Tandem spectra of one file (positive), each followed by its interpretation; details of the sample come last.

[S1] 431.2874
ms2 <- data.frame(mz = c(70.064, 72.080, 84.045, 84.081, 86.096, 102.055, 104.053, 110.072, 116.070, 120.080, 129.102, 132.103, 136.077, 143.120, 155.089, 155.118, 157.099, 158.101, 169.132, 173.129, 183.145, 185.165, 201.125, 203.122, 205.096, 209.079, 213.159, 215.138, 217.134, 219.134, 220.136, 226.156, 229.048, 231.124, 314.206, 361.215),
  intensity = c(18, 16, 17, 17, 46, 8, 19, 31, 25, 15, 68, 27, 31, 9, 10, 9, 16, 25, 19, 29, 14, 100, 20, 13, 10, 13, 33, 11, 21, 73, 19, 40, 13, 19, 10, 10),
  annotation = c("C4H8N+", "C4H10N+", "C4H6NO+", "C5H10N+", "C5H12N+", "C4H8NO2+", NA, "C5H8N3+", "C5H10NO2+", "C8H10N+", "C6H13N2O+", "C6H14NO2+", "C8H10NO+", NA, NA, "C8H15N2O+", NA, NA, "C9H17N2O+", "C8H17N2O2+", NA, "C10H21N2O+", NA, NA, "C11H13N2O2+", NA, "C11H21N2O2+", "C10H19N2O3+", "C13H17N2O+", "C9H19N2O4+", NA, "C11H20N3O2+", NA, NA, "C15H28N3O4+", NA))
Call: Likely formula C20H38N4O6 ([M+H]+, ion C20H39N4O6+). A better scan would help confirm this. (p = 0.82). Elutes at 3.9 min.

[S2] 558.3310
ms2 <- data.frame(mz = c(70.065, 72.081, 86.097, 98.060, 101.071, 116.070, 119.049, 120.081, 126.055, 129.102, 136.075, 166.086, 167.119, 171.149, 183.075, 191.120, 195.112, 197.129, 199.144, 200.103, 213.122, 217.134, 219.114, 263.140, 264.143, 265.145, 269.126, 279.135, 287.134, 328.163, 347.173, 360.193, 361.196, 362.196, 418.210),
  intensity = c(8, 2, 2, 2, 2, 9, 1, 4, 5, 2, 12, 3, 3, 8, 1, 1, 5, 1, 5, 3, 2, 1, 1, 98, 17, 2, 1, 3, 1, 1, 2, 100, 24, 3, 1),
  annotation = c("C4H8N+", NA, NA, NA, NA, "C5H10NO2+", NA, NA, "C6H8NO2+", NA, "C8H10NO+", NA, NA, "C9H19N2O+", NA, NA, "C10H15N2O2+", NA, "C10H19N2O2+", NA, NA, NA, NA, NA, NA, NA, NA, NA, NA, NA, NA, "C19H26N3O4+", NA, NA, NA))
Call: Likely CC(C)C(N)C(=O)NC(C(=O)N1CCCC1C(=O)N1CCCC1C(=O)NC(Cc1ccccc1)C(=O)O)C(C)C or a close isomer (C29H43N5O6, [M+H]+). Class: Polypeptides. (p = 0.78). Elutes at 4.0 min.
Ranked candidates for C29H43N5O6 [M+H]+: CC(C)C(N)C(=O)NC(C(=O)N1CCCC1C(=O)N1CCCC1C(=O)NC(Cc1ccccc1)C(=O)O)C(C)C: 78% | other: 22%

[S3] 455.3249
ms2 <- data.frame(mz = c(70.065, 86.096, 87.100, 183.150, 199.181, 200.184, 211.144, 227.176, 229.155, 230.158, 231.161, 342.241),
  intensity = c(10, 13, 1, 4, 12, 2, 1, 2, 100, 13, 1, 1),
  annotation = c("C4H8N+", "C5H12N+", NA, "C10H19N2O+", "C11H23N2O+", NA, NA, NA, "C11H21N2O3+", NA, NA, NA))
Call: Ion formula probably C23H43N4O5+. A better scan would help confirm this. (p = 0.83). Elutes at 4.1 min.

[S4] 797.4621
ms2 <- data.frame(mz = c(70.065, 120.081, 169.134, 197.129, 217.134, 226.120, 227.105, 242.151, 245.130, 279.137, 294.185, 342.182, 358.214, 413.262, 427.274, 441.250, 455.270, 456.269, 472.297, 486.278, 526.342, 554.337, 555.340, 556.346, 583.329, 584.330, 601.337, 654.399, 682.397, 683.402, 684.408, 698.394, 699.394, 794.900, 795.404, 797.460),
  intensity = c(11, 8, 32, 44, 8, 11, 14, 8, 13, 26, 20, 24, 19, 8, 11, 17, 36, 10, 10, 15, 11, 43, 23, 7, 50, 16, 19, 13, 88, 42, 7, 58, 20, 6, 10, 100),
  annotation = c("C4H8N+", "C8H10N+", "C9H17N2O+", "C10H17N2O2+", "C13H17N2O+", NA, NA, NA, NA, NA, NA, NA, NA, NA, NA, NA, NA, NA, NA, NA, NA, NA, NA, NA, NA, NA, NA, NA, NA, NA, NA, NA, NA, NA, NA, "C40H61N8O9+ (precursor)"))
Call: Likely formula C40H60N8O9 ([M+H]+, ion C40H61N8O9+). (p = 0.81). Elutes at 4.3 min.
Ranked candidates for C40H60N8O9 [M+H]+: CC(C)CC(NC(=O)C(Cc1ccccc1)NC(=O)C1CCCN1C(=O)C1CCCN1C(=O)C(N)C(C)C)C(=O)NC(CCC(N)=O)C(=O)N1CCCC1C(=O)O: 12% | other: 88%

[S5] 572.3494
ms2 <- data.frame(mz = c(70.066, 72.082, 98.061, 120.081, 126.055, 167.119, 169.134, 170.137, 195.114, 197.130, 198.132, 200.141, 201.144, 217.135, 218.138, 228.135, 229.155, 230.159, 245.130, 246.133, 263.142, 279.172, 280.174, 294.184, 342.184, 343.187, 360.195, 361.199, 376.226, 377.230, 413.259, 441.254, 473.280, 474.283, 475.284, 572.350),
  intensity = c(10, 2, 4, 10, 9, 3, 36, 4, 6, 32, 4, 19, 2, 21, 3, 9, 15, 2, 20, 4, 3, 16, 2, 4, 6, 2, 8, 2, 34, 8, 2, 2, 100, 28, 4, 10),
  annotation = c("C4H8N+", NA, "C5H8NO+", "C8H10N+", "C6H8NO2+", NA, "C9H17N2O+", NA, NA, "C10H17N2O2+", NA, NA, NA, "C13H17N2O+", NA, NA, NA, NA, NA, NA, NA, NA, NA, NA, "C19H24N3O3+", NA, "C19H26N3O4+", NA, NA, NA, NA, NA, "C25H37N4O5+ loss of C5H9NO", NA, NA, NA))
Call: Likely formula C30H45N5O6 ([M+H]+, ion C30H46N5O6+). A better scan would help confirm this. (p = 0.78). Elutes at 4.4 min.
Ranked candidates for C30H45N5O6 [M+H]+: CC(C)CC(NC(=O)C(Cc1ccccc1)NC(=O)C1CCCN1C(=O)C1CCCN1C(=O)C(N)C(C)C)C(=O)O: 13% | CCC(C)C(NC(=O)C(Cc1ccccc1)NC(=O)C1CCCN1C(=O)C1CCCN1C(=O)C(N)C(C)C)C(=O)O (in silico): 3% | other: 84%

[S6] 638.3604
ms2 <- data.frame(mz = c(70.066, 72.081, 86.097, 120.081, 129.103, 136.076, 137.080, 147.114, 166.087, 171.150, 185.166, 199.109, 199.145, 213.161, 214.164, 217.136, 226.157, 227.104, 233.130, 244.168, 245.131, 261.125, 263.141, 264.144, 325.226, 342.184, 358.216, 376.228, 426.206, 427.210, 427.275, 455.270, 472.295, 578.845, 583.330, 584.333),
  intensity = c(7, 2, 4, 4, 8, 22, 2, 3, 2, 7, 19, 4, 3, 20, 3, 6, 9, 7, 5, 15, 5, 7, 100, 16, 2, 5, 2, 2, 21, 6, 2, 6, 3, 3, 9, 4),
  annotation = c("C4H8N+", NA, "C5H12N+", "C8H10N+", "C6H13N2O+", "C8H10NO+", NA, NA, NA, "C9H19N2O+", "C10H21N2O+", NA, NA, NA, NA, NA, NA, NA, NA, NA, NA, NA, NA, NA, NA, NA, NA, NA, "C23H28N3O5+", NA, NA, NA, NA, NA, "C33H47N2O7+ loss of CHN3", NA))
Call: Likely formula C34H47N5O7 ([M+H]+, ion C34H48N5O7+). Class: Polypeptides. (p = 0.87). Elutes at 4.4 min.

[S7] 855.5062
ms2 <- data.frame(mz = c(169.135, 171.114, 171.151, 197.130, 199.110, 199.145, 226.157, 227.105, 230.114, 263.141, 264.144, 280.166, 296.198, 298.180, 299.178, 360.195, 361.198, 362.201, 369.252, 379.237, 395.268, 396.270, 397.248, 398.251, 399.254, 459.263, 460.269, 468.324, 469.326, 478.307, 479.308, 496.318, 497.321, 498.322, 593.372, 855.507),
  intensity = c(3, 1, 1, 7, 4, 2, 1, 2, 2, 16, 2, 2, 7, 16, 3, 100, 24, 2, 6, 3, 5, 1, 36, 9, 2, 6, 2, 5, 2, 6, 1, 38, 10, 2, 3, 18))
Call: [M+H]+ of C43H66N8O10; a weak lead is CC(C)C(NC(=O)C(NC(=O)C1CCCN1C(=O)C(N)C(C)O)C(C)C)C(=O)NC(C(=O)N1CCCC1C(=O)N1CCCC1C(=O)NC(Cc1ccccc1)C(=O)O)C(C)C or something close to it. Class: Polypeptides. A better scan would help confirm this. (p = 0.53). Elutes at 4.5 min.
Ranked candidates for C43H66N8O10 [M+H]+: CC(C)C(NC(=O)C(NC(=O)C1CCCN1C(=O)C(N)C(C)O)C(C)C)C(=O)NC(C(=O)N1CCCC1C(=O)N1CCCC1C(=O)NC(Cc1ccccc1)C(=O)O)C(C)C: 53% | other: 47%

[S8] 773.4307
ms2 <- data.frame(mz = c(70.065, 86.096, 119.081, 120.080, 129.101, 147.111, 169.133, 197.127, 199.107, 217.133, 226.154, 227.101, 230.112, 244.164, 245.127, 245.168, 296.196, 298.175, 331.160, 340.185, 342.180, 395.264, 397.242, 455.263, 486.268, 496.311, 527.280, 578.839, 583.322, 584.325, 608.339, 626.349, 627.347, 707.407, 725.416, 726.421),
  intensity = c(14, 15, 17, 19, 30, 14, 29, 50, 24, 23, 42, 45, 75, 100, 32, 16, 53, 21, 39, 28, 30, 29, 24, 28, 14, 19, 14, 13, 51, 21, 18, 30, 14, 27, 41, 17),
  annotation = c("C4H8N+", "C5H12N+", "C4H11N2O2+", "C8H10N+", NA, NA, "C9H17N2O+", NA, "C9H15N2O3+", "C13H17N2O+", NA, NA, NA, NA, NA, NA, NA, NA, NA, NA, NA, NA, NA, NA, NA, NA, NA, NA, NA, NA, NA, NA, NA, "C33H55N8O9+ loss of C3H2N2", NA, NA))
Call: Ion formula probably C36H57N10O9+. A better scan would help confirm this. (p = 0.71). Elutes at 4.6 min.

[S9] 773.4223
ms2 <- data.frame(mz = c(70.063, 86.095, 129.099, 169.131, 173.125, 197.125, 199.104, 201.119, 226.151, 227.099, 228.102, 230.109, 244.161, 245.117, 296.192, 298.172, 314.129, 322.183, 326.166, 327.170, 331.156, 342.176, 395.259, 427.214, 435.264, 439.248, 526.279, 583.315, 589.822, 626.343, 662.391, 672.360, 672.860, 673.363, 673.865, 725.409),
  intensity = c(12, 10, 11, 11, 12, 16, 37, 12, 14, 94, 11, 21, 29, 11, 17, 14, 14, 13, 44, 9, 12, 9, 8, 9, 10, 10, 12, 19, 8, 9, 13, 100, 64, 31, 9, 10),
  annotation = c("C4H8N+", "C5H12N+", NA, NA, NA, NA, NA, NA, NA, NA, NA, NA, NA, NA, NA, NA, NA, NA, NA, NA, NA, NA, NA, NA, NA, NA, NA, NA, NA, NA, NA, NA, NA, NA, NA, "C35H53N10O7+ loss of CH4O2"))
Call: Ion formula probably C36H57N10O9+. A better scan would help confirm this. (p = 0.62). Elutes at 4.6 min.

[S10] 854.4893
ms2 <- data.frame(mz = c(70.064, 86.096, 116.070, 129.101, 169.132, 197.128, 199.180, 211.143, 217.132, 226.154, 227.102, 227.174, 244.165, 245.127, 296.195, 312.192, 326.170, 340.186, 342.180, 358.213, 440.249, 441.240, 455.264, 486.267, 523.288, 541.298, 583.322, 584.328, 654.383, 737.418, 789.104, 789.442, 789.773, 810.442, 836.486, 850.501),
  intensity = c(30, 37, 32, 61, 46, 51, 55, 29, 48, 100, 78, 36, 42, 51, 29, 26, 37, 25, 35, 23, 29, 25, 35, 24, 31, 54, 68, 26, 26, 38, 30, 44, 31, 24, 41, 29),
  annotation = c("C4H8N+", "C5H12N+", "C5H10NO2+", NA, NA, NA, NA, NA, NA, NA, NA, NA, NA, NA, NA, NA, NA, NA, NA, NA, "C19H38NO10+", "C30H33O3+", "C24H39O8+", "C24H40NO9+", "C28H43O9+", "C28H45O10+", NA, NA, "C34H56NO11+", NA, NA, "C43H65O13+ loss of CH7NO2", NA, NA, "C44H70NO14+ loss of H2O", NA))
Call: Ion formula probably C44H72NO15+. This ion alone may not settle the call. (p = 0.51). Elutes at 4.8 min.

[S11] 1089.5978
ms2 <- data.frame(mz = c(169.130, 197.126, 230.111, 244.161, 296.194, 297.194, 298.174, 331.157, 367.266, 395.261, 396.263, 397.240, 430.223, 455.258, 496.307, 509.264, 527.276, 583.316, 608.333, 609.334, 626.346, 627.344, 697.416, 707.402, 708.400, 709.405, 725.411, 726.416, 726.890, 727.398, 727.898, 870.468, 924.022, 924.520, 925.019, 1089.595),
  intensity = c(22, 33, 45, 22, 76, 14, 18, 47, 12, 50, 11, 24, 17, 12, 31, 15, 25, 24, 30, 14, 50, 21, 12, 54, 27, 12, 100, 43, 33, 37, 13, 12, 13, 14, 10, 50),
  annotation = c(NA, NA, NA, NA, NA, "C19H25N2O+", NA, NA, NA, NA, NA, NA, NA, NA, NA, NA, NA, NA, NA, NA, NA, NA, NA, NA, NA, NA, NA, NA, NA, NA, NA, "C40H72NO19+", NA, NA, NA, "C53H89N2O21+ (precursor)"))
Call: Ion formula probably C53H89N2O21+. This ion alone may not settle the call. (p = 0.57). Elutes at 4.9 min.

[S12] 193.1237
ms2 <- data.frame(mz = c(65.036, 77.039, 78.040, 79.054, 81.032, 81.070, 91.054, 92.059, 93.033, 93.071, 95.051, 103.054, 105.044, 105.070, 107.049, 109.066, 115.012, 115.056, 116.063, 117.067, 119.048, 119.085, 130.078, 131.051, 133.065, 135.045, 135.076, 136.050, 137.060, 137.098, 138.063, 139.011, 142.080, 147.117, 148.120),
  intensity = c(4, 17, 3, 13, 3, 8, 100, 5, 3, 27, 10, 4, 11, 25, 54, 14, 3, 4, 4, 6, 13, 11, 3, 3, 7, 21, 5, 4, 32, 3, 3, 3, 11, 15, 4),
  annotation = c(NA, "C6H5+", NA, "C6H7+", NA, "C6H9+", "C7H7+", NA, NA, "C7H9+", "C6H7O+ loss of C6H10O", "C8H7+ loss of C4H10O2", NA, "C8H9+ loss of C4H8O2", "C7H7O+ loss of C5H10O", "C7H9O+ loss of C5H8O", NA, NA, NA, NA, "C8H7O+ loss of C4H10O", "C9H11+ loss of C3H6O2", NA, NA, "C9H9O+ loss of C3H8O", "C8H7O2+ loss of C4H10", NA, NA, "C8H9O2+ loss of C4H8", NA, NA, NA, NA, "C11H15+ loss of CH2O2", NA))
Call: Tentatively Senkyunolide A, CCCCC1OC(=O)C2=C1CCC=C2 (C12H16O2, [M+H]+). (p = 0.56). Elutes at 5.9 min.
Ranked candidates for C12H16O2 [M+H]+: Senkyunolide A, CCCCC1OC(=O)C2=C1CCC=C2: 56% | 3-butan-2-yl-4,5-dihydro-3H-2-benzofuran-1-one, CCC(C)C1OC(=O)C2=C1CCC=C2: 5% | other: 39%

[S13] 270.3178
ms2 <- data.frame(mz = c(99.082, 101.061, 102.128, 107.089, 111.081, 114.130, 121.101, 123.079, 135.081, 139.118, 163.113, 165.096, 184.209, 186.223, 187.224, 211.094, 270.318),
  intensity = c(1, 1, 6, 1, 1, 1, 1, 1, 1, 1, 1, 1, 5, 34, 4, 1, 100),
  annotation = c(NA, NA, "C6H16N+", NA, NA, NA, NA, NA, NA, NA, NA, NA, NA, "C12H28N+ loss of C6H12", NA, NA, "C18H40N+ (precursor)"))
Call: Ion formula probably C18H40N+. A better scan would help confirm this. (p = 0.81). Elutes at 6.7 min.

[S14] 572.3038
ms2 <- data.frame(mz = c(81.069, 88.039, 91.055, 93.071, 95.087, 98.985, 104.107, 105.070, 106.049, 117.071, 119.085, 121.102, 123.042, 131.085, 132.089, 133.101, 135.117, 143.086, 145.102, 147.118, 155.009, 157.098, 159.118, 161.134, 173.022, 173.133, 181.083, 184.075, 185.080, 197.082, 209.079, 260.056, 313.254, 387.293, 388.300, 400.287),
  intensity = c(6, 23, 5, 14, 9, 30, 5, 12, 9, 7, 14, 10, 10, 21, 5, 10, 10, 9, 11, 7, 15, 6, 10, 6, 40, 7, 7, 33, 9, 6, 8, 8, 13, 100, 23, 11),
  annotation = c("C6H9+", "C3H6NO2+", "C7H7+", "C7H9+", "C7H11+", "H4O4P+", "C5H14NO+", "C8H9+", "C3H8NO3+", "C9H9+", "C9H11+", "C9H13+", NA, "C10H11+", NA, "C10H13+", "C10H15+", "C11H11+", "C11H13+", NA, "C3H8O5P+", NA, "C12H15+", NA, NA, "C13H17+", NA, NA, NA, "C10H13O4+", "C11H13O4+", "C13H10NO5+", "C22H33O+", "C25H39O3+", "C21H43NO3P+", NA))
Call: A weak lead: LPS 22:5, C28H46NO9P, [M+H]+. (p = 0.52). Elutes at 6.8 min.

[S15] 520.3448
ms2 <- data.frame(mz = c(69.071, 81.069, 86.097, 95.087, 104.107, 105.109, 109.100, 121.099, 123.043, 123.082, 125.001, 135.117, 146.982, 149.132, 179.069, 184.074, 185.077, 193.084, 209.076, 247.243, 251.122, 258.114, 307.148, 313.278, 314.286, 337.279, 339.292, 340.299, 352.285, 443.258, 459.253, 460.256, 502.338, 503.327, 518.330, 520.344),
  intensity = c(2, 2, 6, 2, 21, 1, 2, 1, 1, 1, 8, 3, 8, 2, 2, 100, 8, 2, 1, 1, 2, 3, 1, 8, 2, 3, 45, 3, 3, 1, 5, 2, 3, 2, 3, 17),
  annotation = c(NA, NA, "C5H12N+", NA, "C5H14NO+", NA, NA, NA, NA, NA, "C2H6O4P+", NA, "C4H4O4P+", NA, NA, NA, NA, NA, NA, NA, NA, NA, NA, NA, NA, NA, NA, NA, NA, NA, NA, NA, NA, NA, NA, "C26H51NO7P+ (precursor)"))
Call: Likely formula C26H50NO7P ([M+H]+, ion C26H51NO7P+). A better scan would help confirm this. (p = 0.76). Elutes at 6.9 min.

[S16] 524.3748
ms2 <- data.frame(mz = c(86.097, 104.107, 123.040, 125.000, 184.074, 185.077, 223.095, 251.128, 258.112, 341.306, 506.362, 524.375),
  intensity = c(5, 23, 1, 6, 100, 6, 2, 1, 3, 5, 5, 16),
  annotation = c("C5H12N+", "C5H14NO+", NA, "C2H6O4P+", NA, NA, NA, NA, NA, "C21H41O3+", "C26H53NO6P+ loss of H2O", "C26H55NO7P+ (precursor)"))
Call: The ion is C26H55NO7P+. Class: Glycerophospholipids. A better scan would help confirm this. (p = 0.93). Elutes at 7.7 min.

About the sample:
Source given for the study: food metagenome
Instrument: maXis
Material: food and beverage
Extract: ethanol
Method: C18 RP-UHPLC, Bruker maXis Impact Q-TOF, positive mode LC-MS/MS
Dataset: Global Foodomics dataset 3500
Repository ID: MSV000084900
